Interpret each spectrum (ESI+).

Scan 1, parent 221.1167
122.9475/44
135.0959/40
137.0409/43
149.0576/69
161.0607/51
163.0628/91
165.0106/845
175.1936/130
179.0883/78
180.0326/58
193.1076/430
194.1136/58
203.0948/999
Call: The ion is C13H17O3+. A better scan would help confirm this. Some main peaks are unassigned, so the spectrum may be mixed. Retention time: 9.8 min.

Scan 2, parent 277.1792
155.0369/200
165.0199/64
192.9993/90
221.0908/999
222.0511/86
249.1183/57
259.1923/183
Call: The ion is C17H25O3+. A better scan would help confirm this. Some main peaks are unassigned, so the spectrum may be mixed. Retention time: 9.8 min.

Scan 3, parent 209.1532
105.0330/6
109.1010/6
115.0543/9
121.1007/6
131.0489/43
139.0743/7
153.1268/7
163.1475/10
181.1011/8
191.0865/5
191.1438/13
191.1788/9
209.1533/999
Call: Ion C13H21O2+, likely [M+H]+ of C13H20O2; structure open. Retention time: 9.9 min.

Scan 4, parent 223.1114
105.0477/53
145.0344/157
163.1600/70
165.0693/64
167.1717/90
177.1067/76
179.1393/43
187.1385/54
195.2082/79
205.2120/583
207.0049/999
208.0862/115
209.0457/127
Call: The ion is C16H15O+. A better scan would help confirm this. Some main peaks are unassigned, so the spectrum may be mixed. Retention time: 9.9 min.

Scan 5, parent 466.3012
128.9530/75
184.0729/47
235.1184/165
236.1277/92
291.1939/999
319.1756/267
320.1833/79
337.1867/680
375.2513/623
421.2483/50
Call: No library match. No formula scored well. Retention time: 10.0 min.

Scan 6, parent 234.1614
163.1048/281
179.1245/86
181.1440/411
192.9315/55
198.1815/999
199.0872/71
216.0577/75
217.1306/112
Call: Ion formula probably C12H25ClNO+. A better scan would help confirm this. Some main peaks are unassigned, so the spectrum may be mixed. Retention time: 10.1 min.

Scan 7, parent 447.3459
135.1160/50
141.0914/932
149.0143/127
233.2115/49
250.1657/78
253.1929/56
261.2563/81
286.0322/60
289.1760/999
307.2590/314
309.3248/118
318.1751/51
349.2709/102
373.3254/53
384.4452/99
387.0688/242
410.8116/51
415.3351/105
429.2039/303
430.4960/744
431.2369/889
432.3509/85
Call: Ion formula probably C28H47O4+. Some main peaks are unassigned, so the spectrum may be mixed. Retention time: 10.1 min.

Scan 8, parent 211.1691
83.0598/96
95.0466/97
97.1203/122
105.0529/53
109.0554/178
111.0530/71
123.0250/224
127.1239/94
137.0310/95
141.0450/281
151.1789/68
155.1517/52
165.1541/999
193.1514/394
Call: The ion is C13H23O2+. A better scan would help confirm this. Some main peaks are unassigned, so the spectrum may be mixed. Retention time: 10.2 min.

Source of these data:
Source: Homo sapiens
Acquired on: LTQ Orbitrap Velos
Preparation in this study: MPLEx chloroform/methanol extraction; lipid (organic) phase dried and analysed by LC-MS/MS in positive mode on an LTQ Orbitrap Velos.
Sample metadata: material: Calu-3 2B4 cells; treatment: mock infection; time: 0 hours; method: lipidomics, positive mode
Study: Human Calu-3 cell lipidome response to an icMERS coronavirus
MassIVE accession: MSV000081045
